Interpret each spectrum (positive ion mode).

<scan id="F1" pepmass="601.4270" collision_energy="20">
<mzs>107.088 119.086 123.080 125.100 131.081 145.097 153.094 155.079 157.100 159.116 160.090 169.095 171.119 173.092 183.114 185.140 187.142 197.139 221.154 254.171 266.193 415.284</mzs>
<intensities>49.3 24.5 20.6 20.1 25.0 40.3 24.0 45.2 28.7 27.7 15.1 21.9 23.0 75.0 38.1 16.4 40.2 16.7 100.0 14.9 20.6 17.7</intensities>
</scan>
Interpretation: The ion is C40H57O4+. A better scan would help confirm this. Some main peaks are unassigned, so the spectrum may be mixed. tR 166 s.

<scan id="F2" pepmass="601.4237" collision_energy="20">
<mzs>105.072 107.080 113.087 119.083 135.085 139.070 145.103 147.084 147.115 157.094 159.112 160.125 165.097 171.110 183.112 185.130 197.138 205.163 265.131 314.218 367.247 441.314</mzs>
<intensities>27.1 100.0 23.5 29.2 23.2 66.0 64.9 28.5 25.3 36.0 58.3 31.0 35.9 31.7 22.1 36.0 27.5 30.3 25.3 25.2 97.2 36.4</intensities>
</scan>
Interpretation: The ion is C40H57O4+. A better scan would help confirm this. Some main peaks are unassigned, so the spectrum may be mixed. tR 167 s.

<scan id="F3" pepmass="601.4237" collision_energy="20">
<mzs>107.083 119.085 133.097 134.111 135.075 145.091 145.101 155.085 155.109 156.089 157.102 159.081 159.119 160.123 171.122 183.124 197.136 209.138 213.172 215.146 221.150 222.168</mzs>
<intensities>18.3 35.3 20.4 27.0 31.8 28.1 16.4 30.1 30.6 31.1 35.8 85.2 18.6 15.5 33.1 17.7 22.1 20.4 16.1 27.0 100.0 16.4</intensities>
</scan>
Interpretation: The ion is C40H57O4+. A better scan would help confirm this. Some main peaks are unassigned, so the spectrum may be mixed. tR 167 s.

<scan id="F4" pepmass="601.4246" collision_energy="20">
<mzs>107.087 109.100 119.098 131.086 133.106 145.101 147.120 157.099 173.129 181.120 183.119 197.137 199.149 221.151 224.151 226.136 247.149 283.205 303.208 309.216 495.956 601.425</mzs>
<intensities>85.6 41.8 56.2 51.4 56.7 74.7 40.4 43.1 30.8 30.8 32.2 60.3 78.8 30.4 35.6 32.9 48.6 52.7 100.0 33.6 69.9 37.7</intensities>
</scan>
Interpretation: Peaks explained: 283.205 C20H27O+, 199.149 C15H19+, 145.101 C11H13+. Ion formula probably C40H57O4+. Some main peaks are unassigned, so the spectrum may be mixed. tR 167 s.

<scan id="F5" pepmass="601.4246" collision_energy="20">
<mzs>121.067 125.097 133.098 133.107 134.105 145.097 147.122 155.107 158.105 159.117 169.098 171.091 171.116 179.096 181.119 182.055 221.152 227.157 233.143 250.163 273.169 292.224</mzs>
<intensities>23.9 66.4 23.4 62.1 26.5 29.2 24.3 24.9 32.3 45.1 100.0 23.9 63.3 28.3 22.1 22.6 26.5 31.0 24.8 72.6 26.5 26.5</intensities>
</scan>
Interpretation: The ion is C40H57O4+. A better scan would help confirm this. Some main peaks are unassigned, so the spectrum may be mixed. tR 167 s.

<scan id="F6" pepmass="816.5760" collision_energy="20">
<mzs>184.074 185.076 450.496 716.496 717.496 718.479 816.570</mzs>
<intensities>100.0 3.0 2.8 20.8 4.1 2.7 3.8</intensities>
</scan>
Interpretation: Ion formula probably C44H83NO10P+. Class: Glycerophospholipids. tR 178 s.
Possible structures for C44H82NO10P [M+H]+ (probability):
  CCCCCCCCCCCCCCC=COC(COC(=O)CCCCCCC1C(=O)CC(O)C1C=CC(O)CCCCC)COP(=O)([O-])OCC[N+](C)(C)C: 0.08
  CCCCCCCCCCCCCCC=COCC(COP(=O)([O-])OCC[N+](C)(C)C)OC(=O)CCCCCCC1C(O)CC(=O)C1C=CC(O)CCCCC: 0.05
  not listed: 0.87

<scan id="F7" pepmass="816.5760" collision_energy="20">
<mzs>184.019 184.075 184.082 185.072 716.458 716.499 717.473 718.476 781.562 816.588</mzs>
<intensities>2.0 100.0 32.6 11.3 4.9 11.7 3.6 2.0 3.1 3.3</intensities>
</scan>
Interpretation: Probably PC 36:3;O2, C44H82NO10P, as [M+H]+. A better scan would help confirm this. tR 179 s.

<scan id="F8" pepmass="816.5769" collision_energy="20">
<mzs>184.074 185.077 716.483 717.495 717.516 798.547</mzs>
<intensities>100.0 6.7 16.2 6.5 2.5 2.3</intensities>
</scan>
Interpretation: Peaks explained: 716.483 C38H71NO9P+, 184.074 C5H15NO4P+. Ion formula probably C44H83NO10P+. tR 179 s.
Possible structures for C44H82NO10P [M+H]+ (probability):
  CCCCCCCCCCCCCCC=COC(COC(=O)CCCCCCC1C(=O)CC(O)C1C=CC(O)CCCCC)COP(=O)([O-])OCC[N+](C)(C)C: 0.08
  CCCCCCCCCCCCCCC=COCC(COP(=O)([O-])OCC[N+](C)(C)C)OC(=O)CCCCCCC1C(O)CC(=O)C1C=CC(O)CCCCC: 0.05
  not listed: 0.87

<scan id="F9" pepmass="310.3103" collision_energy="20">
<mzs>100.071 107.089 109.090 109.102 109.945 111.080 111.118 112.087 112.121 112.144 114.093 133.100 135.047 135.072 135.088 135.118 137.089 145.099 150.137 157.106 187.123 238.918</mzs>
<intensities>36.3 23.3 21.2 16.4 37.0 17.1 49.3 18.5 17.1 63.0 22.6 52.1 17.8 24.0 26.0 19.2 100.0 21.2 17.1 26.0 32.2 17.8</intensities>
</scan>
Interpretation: Ion formula probably C20H40NO+. A better scan would help confirm this. Some main peaks are unassigned, so the spectrum may be mixed. tR 180 s.

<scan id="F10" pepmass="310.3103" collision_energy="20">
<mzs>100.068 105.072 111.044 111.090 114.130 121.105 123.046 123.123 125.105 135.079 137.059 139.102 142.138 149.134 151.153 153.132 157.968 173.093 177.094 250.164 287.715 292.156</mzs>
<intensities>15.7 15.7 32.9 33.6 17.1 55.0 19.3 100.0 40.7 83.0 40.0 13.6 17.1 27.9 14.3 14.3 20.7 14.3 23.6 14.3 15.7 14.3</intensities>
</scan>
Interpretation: Ion formula probably C20H40NO+. A better scan would help confirm this. Some main peaks are unassigned, so the spectrum may be mixed. tR 180 s.

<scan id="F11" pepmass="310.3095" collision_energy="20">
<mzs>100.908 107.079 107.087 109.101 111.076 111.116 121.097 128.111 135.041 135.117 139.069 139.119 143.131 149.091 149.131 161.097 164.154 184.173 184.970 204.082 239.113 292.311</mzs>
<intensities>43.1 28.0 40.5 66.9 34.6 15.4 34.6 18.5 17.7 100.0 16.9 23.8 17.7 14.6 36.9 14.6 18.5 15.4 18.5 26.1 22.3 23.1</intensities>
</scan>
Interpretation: Main product ions: 135.117 C10H15+, 111.116 C8H15+, 109.101 C8H13+, 107.087 C8H11+. Ion formula probably C20H40NO+. Some main peaks are unassigned, so the spectrum may be mixed. tR 180 s.

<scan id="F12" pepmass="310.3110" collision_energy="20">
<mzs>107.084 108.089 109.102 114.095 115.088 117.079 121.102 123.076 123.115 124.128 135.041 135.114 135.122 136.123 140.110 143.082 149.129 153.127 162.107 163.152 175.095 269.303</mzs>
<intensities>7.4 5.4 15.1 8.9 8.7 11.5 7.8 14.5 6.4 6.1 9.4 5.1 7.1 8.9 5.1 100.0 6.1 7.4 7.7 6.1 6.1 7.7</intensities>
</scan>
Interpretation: Ion formula probably C20H40NO+. A better scan would help confirm this. Some main peaks are unassigned, so the spectrum may be mixed. tR 181 s.

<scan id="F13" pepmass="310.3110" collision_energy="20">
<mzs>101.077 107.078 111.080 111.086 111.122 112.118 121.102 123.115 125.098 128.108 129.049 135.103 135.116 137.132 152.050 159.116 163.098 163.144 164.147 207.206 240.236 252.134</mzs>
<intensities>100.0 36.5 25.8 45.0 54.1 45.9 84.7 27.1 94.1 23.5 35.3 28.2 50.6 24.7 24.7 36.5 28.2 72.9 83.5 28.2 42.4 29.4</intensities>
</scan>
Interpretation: Ion formula probably C20H40NO+. A better scan would help confirm this. Some main peaks are unassigned, so the spectrum may be mixed. tR 181 s.

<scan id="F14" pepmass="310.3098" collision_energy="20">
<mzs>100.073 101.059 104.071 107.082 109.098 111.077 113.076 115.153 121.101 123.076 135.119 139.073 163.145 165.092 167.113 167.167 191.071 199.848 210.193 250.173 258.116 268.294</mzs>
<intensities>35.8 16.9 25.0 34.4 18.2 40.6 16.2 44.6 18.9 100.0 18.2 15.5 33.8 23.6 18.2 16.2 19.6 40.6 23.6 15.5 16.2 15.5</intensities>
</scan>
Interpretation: Ion formula probably C20H40NO+. A better scan would help confirm this. Some main peaks are unassigned, so the spectrum may be mixed. tR 181 s.

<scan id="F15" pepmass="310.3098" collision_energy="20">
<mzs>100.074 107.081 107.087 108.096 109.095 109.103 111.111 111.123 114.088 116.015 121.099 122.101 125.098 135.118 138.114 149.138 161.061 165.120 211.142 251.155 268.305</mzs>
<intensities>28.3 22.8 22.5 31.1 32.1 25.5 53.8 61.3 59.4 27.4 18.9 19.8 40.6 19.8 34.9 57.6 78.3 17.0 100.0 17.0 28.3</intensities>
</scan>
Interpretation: Ion formula probably C20H40NO+. A better scan would help confirm this. Some main peaks are unassigned, so the spectrum may be mixed. tR 182 s.

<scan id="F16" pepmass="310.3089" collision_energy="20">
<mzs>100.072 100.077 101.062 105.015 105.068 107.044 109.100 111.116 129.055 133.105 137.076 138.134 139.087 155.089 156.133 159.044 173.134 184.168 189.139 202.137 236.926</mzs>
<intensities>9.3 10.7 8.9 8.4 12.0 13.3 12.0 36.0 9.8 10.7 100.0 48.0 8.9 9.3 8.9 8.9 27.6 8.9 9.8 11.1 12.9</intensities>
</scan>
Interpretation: Ion formula probably C20H40NO+. A better scan would help confirm this. Some main peaks are unassigned, so the spectrum may be mixed. tR 182 s.

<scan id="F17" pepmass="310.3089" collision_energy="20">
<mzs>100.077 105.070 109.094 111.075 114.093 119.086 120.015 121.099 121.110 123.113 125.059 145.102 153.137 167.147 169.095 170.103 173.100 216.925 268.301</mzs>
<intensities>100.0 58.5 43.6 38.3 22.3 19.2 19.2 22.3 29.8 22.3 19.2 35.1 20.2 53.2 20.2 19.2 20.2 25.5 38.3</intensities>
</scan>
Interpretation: Ion formula probably C20H40NO+. A better scan would help confirm this. Some main peaks are unassigned, so the spectrum may be mixed. tR 182 s.

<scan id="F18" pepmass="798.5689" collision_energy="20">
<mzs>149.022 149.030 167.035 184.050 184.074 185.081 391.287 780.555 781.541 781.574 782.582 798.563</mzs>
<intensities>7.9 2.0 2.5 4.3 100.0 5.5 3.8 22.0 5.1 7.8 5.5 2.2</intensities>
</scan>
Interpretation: Main product ions: 780.555 C44H79NO8P+, 185.081 C9H13O4+, 184.074 C5H15NO4P+, 149.022 C8H5O3+. Likely formula C44H80NO9P ([M+H]+, ion C44H81NO9P+). tR 189 s.

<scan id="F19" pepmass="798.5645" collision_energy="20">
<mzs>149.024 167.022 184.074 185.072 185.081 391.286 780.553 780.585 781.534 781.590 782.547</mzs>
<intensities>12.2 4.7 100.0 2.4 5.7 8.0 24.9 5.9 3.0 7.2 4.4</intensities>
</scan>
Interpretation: Peaks explained: 780.553 C44H79NO8P+, 184.074 C5H15NO4P+, 149.024 C8H5O3+. Likely formula C44H80NO9P ([M+H]+, ion C44H81NO9P+). tR 190 s.

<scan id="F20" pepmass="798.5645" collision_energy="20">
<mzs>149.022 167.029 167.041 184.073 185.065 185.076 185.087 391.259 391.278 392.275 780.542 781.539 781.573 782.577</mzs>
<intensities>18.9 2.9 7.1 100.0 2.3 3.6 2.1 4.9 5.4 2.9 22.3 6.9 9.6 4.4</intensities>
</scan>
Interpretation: Fragment formulas: 781.539 C44H78O9P+, 391.259 C20H40O5P+, 184.073 C5H15NO4P+. Likely formula C44H80NO9P ([M+H]+, ion C44H81NO9P+). tR 190 s.

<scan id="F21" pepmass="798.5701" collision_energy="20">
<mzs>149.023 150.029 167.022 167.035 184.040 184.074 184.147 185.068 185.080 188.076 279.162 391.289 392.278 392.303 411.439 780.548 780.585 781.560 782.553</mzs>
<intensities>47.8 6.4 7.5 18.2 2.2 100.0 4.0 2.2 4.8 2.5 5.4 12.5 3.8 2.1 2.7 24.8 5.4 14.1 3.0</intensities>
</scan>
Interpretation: Fragments: 184.074 C5H15NO4P+, 167.035 C8H7O4+, 149.023 C8H5O3+. Likely formula C44H80NO9P ([M+H]+, ion C44H81NO9P+). tR 192 s.

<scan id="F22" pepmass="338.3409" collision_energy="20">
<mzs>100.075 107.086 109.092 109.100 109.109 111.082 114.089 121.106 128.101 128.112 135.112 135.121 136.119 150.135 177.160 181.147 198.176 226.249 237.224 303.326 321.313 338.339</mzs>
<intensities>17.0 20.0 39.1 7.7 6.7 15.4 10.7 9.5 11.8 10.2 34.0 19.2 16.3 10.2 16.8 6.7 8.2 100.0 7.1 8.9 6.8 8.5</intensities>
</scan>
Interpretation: The ion is C22H44NO+. A better scan would help confirm this. Some main peaks are unassigned, so the spectrum may be mixed. tR 204 s.

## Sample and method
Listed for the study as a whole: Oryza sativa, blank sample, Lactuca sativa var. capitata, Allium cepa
Mass spectrometer: Waters Xevo G2 Q-Tof
Run details: organism: Zea mays subsp. Mays; tissue: seed
Dataset: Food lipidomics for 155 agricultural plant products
